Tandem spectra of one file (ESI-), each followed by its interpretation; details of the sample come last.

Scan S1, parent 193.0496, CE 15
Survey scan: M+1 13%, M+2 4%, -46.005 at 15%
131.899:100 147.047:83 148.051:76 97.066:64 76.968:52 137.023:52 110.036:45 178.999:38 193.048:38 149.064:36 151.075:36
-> Ion formula C10H9O4-; adduct and structure open. This scan alone may not settle the call. Some main peaks are unassigned, so the spectrum may be mixed. It comes off at 3.2 min.

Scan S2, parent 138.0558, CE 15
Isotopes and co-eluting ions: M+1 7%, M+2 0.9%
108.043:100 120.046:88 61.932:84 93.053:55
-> Ion C7H8NO2-, likely [M-H]- of C7H9NO2; structure open. It comes off at 1.5 min.

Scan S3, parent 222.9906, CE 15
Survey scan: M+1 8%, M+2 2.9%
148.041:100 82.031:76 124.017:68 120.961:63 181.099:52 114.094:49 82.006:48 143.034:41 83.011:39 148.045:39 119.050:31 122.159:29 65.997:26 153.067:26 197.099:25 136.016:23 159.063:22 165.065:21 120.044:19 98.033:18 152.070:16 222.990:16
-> Neutral losses: SO3 to 143.034. It comes off at 1.8 min.

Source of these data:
Instrument: Waters SYNAPT G2-S
